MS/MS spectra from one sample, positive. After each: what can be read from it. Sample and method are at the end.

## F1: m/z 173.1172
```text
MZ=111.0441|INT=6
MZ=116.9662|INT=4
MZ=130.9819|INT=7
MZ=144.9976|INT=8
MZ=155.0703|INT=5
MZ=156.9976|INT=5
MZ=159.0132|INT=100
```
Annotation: Ion formula probably C9H17O3+. This ion alone may not settle the call. Much of the strong signal is not assigned to this ion. RT 659 s.

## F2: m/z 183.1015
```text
MZ=57.0700|INT=4 C4H9+ loss of C6H6O3
MZ=71.0490|INT=6 C4H7O+ loss of C6H8O2
MZ=89.0598|INT=26 C4H9O2+ loss of C6H6O
MZ=91.0544|INT=4 C7H7+ loss of C3H8O3
MZ=93.0700|INT=22 C7H9+ loss of C3H6O3
MZ=95.0492|INT=14 C6H7O+ loss of C4H8O2
MZ=95.0855|INT=11 C7H11+ loss of C3H4O3
MZ=98.9843|INT=45
MZ=99.0442|INT=9 C5H7O2+ loss of C5H8O
MZ=105.0336|INT=20 C7H5O+ loss of C3H10O2
MZ=109.1012|INT=4 C8H13+ loss of C2H2O3
MZ=121.0649|INT=100 C8H9O+ loss of C2H6O2
MZ=123.0804|INT=13 C8H11O+ loss of C2H4O2
MZ=124.0758|INT=9
MZ=125.0596|INT=5 C7H9O2+ loss of C3H6O
MZ=127.0155|INT=35
MZ=137.0963|INT=10 C9H13O+ loss of CH2O2
MZ=144.9975|INT=5
MZ=155.0468|INT=17
MZ=165.0910|INT=18 C10H13O2+ loss of H2O
MZ=166.0864|INT=4
MZ=183.1013|INT=30 C10H15O3+ (precursor)
```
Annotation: Ion C10H15O3+, likely [M+H]+ of C10H14O3; structure open. (p = 0.83). RT 660 s.
Possible structures for C10H14O3 [M+H]+ (probability): 2-(2-phenoxyethoxy)ethanol, OCCOCCOc1ccccc1 (0.22); none of these (0.78)

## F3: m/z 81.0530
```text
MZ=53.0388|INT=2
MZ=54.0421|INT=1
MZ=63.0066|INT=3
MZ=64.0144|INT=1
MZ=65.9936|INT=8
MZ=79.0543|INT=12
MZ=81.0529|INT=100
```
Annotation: Ion formula probably C5H6N+. The selected precursor is its M+1 isotope peak. RT 661 s.

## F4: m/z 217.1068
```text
MZ=55.0544|INT=3
MZ=83.0493|INT=5 C5H7O+ loss of C5H10O4
MZ=83.0856|INT=4 C6H11+ loss of C4H6O5
MZ=85.0648|INT=4 C5H9O+ loss of C5H8O4
MZ=89.0598|INT=12 C4H9O2+ loss of C6H8O3
MZ=101.0598|INT=7 C5H9O2+ loss of C5H8O3
MZ=111.0442|INT=32 C6H7O2+ loss of C4H10O3
MZ=129.0547|INT=13 C6H9O3+ loss of C4H8O2
MZ=155.0704|INT=88 C8H11O3+ loss of C2H6O2
MZ=173.0810|INT=67 C8H13O4+ loss of C2H4O
MZ=199.0967|INT=8 C10H15O4+ loss of H2O
MZ=217.1062|INT=100 C10H17O5+ (precursor)
```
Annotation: [M+H]+ of C10H16O5; a weak lead is Lactone G (AA-DEG), O=C1CCCCC(=O)OCCOCCO1 or something close to it. (p = 0.62). RT 661 s.
Possible structures for C10H16O5 [M+H]+ (probability): Lactone G (AA-DEG), O=C1CCCCC(=O)OCCOCCO1 (0.47); none of these (0.53)

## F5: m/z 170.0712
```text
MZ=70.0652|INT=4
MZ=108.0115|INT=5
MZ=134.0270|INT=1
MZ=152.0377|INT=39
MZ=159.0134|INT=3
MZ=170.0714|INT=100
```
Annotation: Formula candidates: C10H8N3+, score 0.91. If right, neutral C10H7N3, [M+H]+. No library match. RT 662 s.

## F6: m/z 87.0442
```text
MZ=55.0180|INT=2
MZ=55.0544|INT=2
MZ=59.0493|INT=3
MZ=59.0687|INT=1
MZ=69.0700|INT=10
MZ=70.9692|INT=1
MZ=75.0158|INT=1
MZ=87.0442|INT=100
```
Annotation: Composition C4H7O2+; not identified further. This scan alone may not settle the call. RT 662 s.

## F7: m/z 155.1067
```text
MZ=67.0544|INT=28 C5H7+ loss of C4H8O2
MZ=71.0491|INT=13 C4H7O+ loss of C5H8O
MZ=81.0699|INT=12 C6H9+ loss of C3H6O2
MZ=83.0492|INT=16 C5H7O+ loss of C4H8O
MZ=85.0648|INT=10 C5H9O+ loss of C4H6O
MZ=93.0700|INT=11 C7H9+ loss of C2H6O2
MZ=95.0492|INT=11 C6H7O+ loss of C3H8O
MZ=95.0856|INT=36 C7H11+ loss of C2H4O2
MZ=98.9842|INT=32
MZ=99.0442|INT=10 C5H7O2+ loss of C4H8
MZ=104.9633|INT=11
MZ=108.9593|INT=12
MZ=109.0650|INT=14 C7H9O+ loss of C2H6O
MZ=109.1013|INT=100 C8H13+ loss of CH2O2
MZ=111.0441|INT=17 C6H7O2+ loss of C3H8
MZ=113.0599|INT=15 C6H9O2+ loss of C3H6
MZ=122.9740|INT=12
MZ=127.0753|INT=15 C7H11O2+ loss of C2H4
MZ=127.1116|INT=16 C8H15O+ loss of CO
MZ=137.0597|INT=9
MZ=137.0963|INT=20 C9H13O+ loss of H2O
MZ=155.1066|INT=46 C9H15O2+ (precursor)
```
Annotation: Ion C9H15O2+, likely [M+H]+ of C9H14O2; structure open. (p = 0.86). RT 663 s.

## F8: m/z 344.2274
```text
MZ=89.0598|INT=100 C4H9O2+ (piece *CCOCCO)
MZ=133.0860|INT=70 C6H13O3+ (piece *CCOCCOCCO)
MZ=177.1122|INT=16 C8H17O4+ (piece *CCOCCOCCOCCO)
MZ=327.2009|INT=6 C14H31O8+ loss of NH3
```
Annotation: [M+NH4]+ of C14H30O8, probably heptaethylene glycol, OCCOCCOCCOCCOCCOCCOCCO. Class: Organooxygen compounds. (p = 0.80). RT 664 s.
Possible structures for C14H30O8 [M+NH4]+ (probability): heptaethylene glycol, OCCOCCOCCOCCOCCOCCOCCO (0.80); none of these (0.20)

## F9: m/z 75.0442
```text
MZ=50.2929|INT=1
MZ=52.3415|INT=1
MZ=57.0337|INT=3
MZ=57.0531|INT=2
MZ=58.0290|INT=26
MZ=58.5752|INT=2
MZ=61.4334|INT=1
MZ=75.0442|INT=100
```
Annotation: Ion C3H7O2+, likely [M+H]+ of C3H6O2; structure open. RT 665 s.

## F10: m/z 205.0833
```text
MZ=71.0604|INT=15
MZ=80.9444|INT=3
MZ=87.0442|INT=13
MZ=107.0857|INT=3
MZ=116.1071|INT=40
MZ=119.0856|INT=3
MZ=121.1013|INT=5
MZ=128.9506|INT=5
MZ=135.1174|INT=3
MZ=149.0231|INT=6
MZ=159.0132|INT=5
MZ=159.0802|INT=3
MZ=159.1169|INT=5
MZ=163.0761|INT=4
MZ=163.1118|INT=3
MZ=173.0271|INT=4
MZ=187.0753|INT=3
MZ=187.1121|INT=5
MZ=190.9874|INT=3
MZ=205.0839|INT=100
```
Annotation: Composition C10H14NaO3+; not identified further. This ion alone may not settle the call. RT 666 s.

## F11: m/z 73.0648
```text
MZ=55.0545|INT=100 C4H7+ loss of H2O
MZ=73.0648|INT=62 C4H9O+ (precursor)
```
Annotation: Ion C4H9O+, likely [M+H]+ of C4H8O; structure open. Class: Organooxygen compounds. (p = 0.95). RT 668 s.
Possible structures for C4H8O [M+H]+ (probability): Butanone, CCC(C)=O (0.47); 2-methylpropanal, CC(C)C=O (0.11); none of these (0.42)

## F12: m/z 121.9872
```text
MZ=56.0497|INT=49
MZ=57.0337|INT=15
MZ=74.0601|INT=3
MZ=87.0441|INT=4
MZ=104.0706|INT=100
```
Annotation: No confident formula. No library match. RT 668 s.

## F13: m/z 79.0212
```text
MZ=61.0108|INT=19 C2H5S+ loss of H2O
MZ=62.0186|INT=4
MZ=62.9901|INT=2
MZ=63.9979|INT=55
MZ=79.0212|INT=100 C2H7OS+ (precursor)
```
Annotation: C2H6OS, seen as [M+H]+; assigned to Dimethyl sulfoxide, C[S+](C)[O-]. (p = 0.90). RT 668 s.
Possible structures for C2H6OS [M+H]+ (probability): Dimethyl sulfoxide, C[S+](C)[O-] (0.90); none of these (0.10)

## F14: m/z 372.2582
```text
MZ=73.0469|INT=4
MZ=89.0598|INT=100 C4H9O2+
MZ=91.0574|INT=17
MZ=92.0571|INT=5
MZ=107.0707|INT=3
MZ=114.0913|INT=3
MZ=133.0860|INT=79 C6H13O3+
MZ=177.1123|INT=17 C8H17O4+ loss of C8H21NO4
MZ=212.8235|INT=3
MZ=285.0089|INT=4
MZ=286.0100|INT=11
MZ=327.2008|INT=10 C14H31O8+ loss of C2H7N
```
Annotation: Ion C16H38NO8+, likely [M+NH4]+ of C16H34O8; structure open. Class: Organooxygen compounds. (p = 0.83). RT 669 s.
Possible structures for C16H34O8 [M+NH4]+ (probability): CCOCCOCCOCCOCCOCCOCCOCCO (0.30); CCC(O)COCCOCCOCCOCCOCCOCCO (0.05); none of these (0.65)

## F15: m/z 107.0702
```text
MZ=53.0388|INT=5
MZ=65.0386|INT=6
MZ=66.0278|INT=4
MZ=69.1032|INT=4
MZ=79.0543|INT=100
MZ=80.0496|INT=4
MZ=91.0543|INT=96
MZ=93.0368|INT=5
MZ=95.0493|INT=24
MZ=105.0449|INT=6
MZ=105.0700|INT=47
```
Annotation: Composition C4H11O3+; not identified further. This scan alone may not settle the call. RT 669 s.

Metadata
Instrument: Q Exactive HF
Study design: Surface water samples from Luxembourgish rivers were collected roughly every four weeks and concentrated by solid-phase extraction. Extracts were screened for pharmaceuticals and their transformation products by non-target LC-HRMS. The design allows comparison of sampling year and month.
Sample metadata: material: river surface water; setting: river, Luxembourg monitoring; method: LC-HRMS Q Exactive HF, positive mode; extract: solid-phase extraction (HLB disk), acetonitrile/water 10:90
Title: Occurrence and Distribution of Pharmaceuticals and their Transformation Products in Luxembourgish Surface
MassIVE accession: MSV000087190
